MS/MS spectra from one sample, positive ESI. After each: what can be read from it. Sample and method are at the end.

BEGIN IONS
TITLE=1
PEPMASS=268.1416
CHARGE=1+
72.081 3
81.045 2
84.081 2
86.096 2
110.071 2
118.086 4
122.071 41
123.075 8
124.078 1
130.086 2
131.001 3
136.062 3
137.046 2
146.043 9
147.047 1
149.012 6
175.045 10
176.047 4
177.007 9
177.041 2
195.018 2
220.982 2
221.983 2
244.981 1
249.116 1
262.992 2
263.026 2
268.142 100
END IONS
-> Ion formula probably C11H18N5O3+. A better scan would help confirm this. Estimated probability 0.64. RT 0.3 min.
Peaks:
268.142 C11H18N5O3+ (precursor)
137.046 C5H5N4O+
136.062 C5H6N5+
122.071 C6H8N3+
118.086 C5H12NO2+
110.071 C5H8N3+
86.096 C5H12N+
84.081 C5H10N+
81.045 C4H5N2+
72.081 C4H10N+

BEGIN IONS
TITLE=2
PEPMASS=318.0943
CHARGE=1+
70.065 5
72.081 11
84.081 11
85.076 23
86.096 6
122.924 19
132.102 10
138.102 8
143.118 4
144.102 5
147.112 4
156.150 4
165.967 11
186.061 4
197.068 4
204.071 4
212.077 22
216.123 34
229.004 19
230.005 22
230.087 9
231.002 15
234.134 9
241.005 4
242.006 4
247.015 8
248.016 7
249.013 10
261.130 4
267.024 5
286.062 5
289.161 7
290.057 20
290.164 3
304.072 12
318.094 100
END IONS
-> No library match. No confident formula. By mass alone: 147.112 C6H15N2O2+, 144.102 C7H14NO2+, 143.118 C7H15N2O+, 138.102 C7H12N3+, 86.096 C5H12N+, 85.076 C4H9N2+, 84.081 C5H10N+, 72.081 C4H10N+, 70.065 C4H8N+. Commonly read as 86.096 (leucine or isoleucine immonium), 84.081 (lysine or pipecolate immonium), 70.065 (proline immonium), though other structures fit. RT 0.3 min.

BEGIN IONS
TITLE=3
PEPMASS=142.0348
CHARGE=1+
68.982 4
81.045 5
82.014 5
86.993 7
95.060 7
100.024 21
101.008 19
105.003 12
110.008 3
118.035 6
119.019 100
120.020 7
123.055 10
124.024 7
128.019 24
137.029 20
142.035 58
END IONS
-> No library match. No confident formula. Mass differences fit C2H2O to 100.024. RT 0.3 min.

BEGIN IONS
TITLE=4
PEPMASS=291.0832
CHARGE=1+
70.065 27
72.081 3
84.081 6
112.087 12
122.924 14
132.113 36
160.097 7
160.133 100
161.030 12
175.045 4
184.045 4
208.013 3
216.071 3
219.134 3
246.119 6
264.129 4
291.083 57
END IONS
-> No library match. No confident formula. By mass alone: 160.097 C7H14NO3+, 112.087 C5H10N3+, 84.081 C5H10N+, 70.065 C4H8N+. Commonly read as 70.065 (proline immonium), though other structures fit. RT 0.3 min.

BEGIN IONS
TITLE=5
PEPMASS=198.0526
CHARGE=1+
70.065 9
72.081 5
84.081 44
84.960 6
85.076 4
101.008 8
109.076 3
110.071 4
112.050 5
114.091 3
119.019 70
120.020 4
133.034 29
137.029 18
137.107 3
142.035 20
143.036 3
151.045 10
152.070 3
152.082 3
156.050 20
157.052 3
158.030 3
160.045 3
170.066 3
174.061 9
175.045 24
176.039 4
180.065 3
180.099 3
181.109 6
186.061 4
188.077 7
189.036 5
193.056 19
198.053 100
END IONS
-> Ion formula probably C7H13KNO3+. Another ion of the same compound would help confirm this. RT 0.3 min.

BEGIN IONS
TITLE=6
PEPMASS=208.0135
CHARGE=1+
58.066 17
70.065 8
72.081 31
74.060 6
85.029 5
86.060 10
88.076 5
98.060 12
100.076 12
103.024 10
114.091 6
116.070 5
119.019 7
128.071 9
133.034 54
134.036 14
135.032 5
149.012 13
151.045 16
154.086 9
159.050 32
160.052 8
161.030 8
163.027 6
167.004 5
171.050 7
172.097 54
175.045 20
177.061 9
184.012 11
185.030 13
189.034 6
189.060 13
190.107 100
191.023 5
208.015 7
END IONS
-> Reads as inorganic or metal-containing ion. A better scan would help confirm this. Estimated probability 0.78. RT 0.3 min.

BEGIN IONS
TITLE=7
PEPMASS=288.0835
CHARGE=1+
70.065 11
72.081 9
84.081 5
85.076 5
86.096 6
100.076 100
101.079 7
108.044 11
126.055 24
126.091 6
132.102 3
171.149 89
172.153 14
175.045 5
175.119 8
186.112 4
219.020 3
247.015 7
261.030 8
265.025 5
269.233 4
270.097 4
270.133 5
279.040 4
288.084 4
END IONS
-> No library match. No confident formula. By mass alone: 126.055 C6H8NO2+, 100.076 C5H10NO+, 86.096 C5H12N+, 85.076 C4H9N2+, 72.081 C4H10N+, 70.065 C4H8N+. RT 0.3 min.

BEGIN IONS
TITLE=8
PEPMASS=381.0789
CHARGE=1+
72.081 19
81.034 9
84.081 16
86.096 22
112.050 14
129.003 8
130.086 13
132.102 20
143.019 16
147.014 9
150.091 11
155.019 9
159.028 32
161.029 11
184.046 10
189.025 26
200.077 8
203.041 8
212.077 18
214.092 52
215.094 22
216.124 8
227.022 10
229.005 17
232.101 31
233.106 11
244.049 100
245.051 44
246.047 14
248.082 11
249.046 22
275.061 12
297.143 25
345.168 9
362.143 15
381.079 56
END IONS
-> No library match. No confident formula. By mass alone: 132.102 C6H14NO2+, 130.086 C6H12NO2+, 112.050 C4H6N3O+, 86.096 C5H12N+, 84.081 C5H10N+, 81.034 C5H5O+, 72.081 C4H10N+. Commonly read as 86.096 (leucine or isoleucine immonium), 84.081 (lysine or pipecolate immonium), though other structures fit. RT 0.3 min.

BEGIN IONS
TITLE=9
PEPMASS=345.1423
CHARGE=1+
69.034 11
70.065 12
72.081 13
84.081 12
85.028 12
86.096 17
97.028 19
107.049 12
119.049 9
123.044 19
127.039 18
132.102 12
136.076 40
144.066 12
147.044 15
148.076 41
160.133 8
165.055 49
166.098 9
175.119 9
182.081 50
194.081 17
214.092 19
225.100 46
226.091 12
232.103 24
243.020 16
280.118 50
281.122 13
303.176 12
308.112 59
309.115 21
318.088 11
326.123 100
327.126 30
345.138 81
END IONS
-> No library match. No confident formula. By mass alone: 160.133 C8H18NO2+, 144.066 C6H10NO3+, 136.076 C8H10NO+, 132.102 C6H14NO2+, 127.039 C6H7O3+, 123.044 C7H7O2+, 97.028 C5H5O2+, 86.096 C5H12N+, 85.028 C4H5O2+, 84.081 C5H10N+, 72.081 C4H10N+, 70.065 C4H8N+, 69.034 C4H5O+. Commonly read as 136.076 (tyrosine immonium), 86.096 (leucine or isoleucine immonium), though other structures fit. RT 0.3 min.

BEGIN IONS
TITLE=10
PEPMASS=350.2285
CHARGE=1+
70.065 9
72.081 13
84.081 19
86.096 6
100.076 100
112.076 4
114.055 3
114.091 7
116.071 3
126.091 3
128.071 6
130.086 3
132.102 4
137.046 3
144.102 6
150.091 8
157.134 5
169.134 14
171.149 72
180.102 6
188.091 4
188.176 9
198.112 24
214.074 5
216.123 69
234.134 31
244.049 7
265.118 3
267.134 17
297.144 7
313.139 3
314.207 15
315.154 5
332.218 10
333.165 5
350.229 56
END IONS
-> Likely formula C15H31N3O6 ([M+H]+, ion C15H32N3O6+). Estimated probability 0.77. RT 0.4 min.
Peaks:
350.229 C15H32N3O6+ (precursor)
332.218 C15H30N3O5+
314.207 C15H28N3O4+
234.134 C10H20NO5+
216.123 C10H18NO4+
188.176 C9H22N3O+
180.102 C10H14NO2+
171.149 C9H19N2O+
169.134 C9H17N2O+
157.134 C8H17N2O+
150.091 C9H12NO+
144.102 C7H14NO2+
128.071 C6H10NO2+
114.091 C6H12NO+
112.076 C6H10NO+
100.076 C5H10NO+
86.096 C5H12N+
84.081 C5H10N+
72.081 C4H10N+
70.065 C4H8N+

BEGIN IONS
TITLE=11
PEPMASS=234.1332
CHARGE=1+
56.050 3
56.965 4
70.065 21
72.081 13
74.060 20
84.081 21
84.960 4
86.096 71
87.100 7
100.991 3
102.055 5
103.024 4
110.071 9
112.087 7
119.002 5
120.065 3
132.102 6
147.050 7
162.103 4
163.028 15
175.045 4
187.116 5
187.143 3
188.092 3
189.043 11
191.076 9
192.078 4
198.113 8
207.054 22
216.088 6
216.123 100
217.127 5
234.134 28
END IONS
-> Ion formula probably C10H20NO5+. Estimated probability 0.87. RT 0.4 min.
Peaks:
234.134 C10H20NO5+ (precursor)
216.123 C10H18NO4+
198.113 C10H16NO3+
132.102 C6H14NO2+
102.055 C4H8NO2+
86.096 C5H12N+
84.081 C5H10N+
74.060 C3H8NO+
72.081 C4H10N+
70.065 C4H8N+

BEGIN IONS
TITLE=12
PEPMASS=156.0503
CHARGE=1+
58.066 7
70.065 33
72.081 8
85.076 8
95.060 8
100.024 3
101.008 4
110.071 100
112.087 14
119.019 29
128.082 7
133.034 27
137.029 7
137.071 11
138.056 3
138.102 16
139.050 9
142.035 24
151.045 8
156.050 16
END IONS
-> Reads as magnesium adduct ion (MgC5H10NO3+). Estimated probability 0.67. RT 0.4 min.

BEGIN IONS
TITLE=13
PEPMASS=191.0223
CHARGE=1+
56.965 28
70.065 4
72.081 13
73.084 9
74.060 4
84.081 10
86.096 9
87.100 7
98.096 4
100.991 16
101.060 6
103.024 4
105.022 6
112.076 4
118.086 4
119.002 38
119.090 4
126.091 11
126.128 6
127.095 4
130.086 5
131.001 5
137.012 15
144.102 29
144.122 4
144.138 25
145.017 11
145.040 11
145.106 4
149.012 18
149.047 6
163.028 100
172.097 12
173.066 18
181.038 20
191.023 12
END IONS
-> Reads as calcium adduct ion (CaC5H11O5+). A better scan would help confirm this. Estimated probability 0.92. RT 0.4 min.

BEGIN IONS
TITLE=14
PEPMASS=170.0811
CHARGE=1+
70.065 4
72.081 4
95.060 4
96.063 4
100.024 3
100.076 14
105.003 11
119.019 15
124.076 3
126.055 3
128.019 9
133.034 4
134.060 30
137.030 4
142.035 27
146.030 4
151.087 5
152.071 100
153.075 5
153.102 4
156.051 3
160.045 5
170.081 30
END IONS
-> Ion formula C8H12NO3+; adduct and structure open. A better scan would help confirm this. Estimated probability 0.98. RT 0.4 min.
Candidates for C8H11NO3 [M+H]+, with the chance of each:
pyridoxine, Cc1ncc(CO)c(CO)c1O: 0.23
Melanoxadin, CC(O)C(O)C=Cc1cocn1: 0.04
2,5-bis(hydroxymethyl)-4-methylpyridin-3-ol, Cc1c(CO)cnc(CO)c1O: 0.03
something else: 0.70
Peaks:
170.081 C8H12NO3+ (precursor)
152.071 C8H10NO2+
134.060 C8H8NO+
100.076 C5H10NO+

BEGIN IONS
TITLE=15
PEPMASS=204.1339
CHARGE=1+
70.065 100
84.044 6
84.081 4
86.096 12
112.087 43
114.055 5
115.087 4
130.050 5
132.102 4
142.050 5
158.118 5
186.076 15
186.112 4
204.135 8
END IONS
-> Likely formula C8H17N3O3 ([M+H]+, ion C8H18N3O3+). Class: Carboxylic acids and derivatives. Estimated probability 0.81. RT 0.4 min.
Peaks:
204.135 C8H18N3O3+ (precursor)
132.102 C6H14NO2+
130.050 C5H8NO3+
115.087 C5H11N2O+
114.055 C5H8NO2+
112.087 C5H10N3+
86.096 C5H12N+
84.044 C4H6NO+
70.065 C4H8N+

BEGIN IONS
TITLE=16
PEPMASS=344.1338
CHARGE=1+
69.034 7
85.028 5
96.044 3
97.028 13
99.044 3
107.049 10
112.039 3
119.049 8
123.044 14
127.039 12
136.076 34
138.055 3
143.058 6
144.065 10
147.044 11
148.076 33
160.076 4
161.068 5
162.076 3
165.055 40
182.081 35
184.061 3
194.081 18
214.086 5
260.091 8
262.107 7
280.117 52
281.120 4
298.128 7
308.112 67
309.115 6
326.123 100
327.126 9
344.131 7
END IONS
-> Likely N-Fructosyl tyrosine, O=C(O)C(Cc1ccc(O)cc1)NCC1(O)OC(CO)C(O)C1O or a close isomer (C15H21NO8, [M+H]+). Class: Carboxylic acids and derivatives. Estimated probability 0.83. RT 0.4 min.
Candidates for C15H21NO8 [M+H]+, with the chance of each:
N-(1-deoxy-fructopyranos-1-yl)-tyrosine betaine, O=C(O)C(Cc1ccc(O)cc1)NCC1(O)OCC(O)C(O)C1O: 0.18
N-Fructosyl tyrosine, O=C(O)C(Cc1ccc(O)cc1)NCC1(O)OC(CO)C(O)C1O: 0.17
O=C(O)C(Cc1ccc(O)cc1)NCC(=O)C(O)C(O)C(O)CO: 0.03
something else: 0.62
Peaks:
344.131 C15H22NO8+ (precursor)
326.123 C15H20NO7+
308.112 C15H18NO6+
298.128 C14H20NO6+
280.117 C14H18NO5+
262.107 C14H16NO4+
260.091 C14H14NO4+
214.086 C13H12NO2+
194.081 C10H12NO3+
182.081 C9H12NO3+
165.055 C9H9O3+
148.076 C9H10NO+
147.044 C9H7O2+
144.065 C6H10NO3+
136.076 C8H10NO+
127.039 C6H7O3+
123.044 C7H7O2+
119.049 C8H7O+
107.049 C7H7O+
97.028 C5H5O2+
85.028 C4H5O2+
69.034 C4H5O+

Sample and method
Sample origin: Homo sapiens
Acquired on: Q Exactive
Study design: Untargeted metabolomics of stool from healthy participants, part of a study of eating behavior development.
Material: stool
Clinical group: healthy
Method: C18 RP-UHPLC, Q Exactive, positive mode
Extract: ethanol-water (9:1)
Title: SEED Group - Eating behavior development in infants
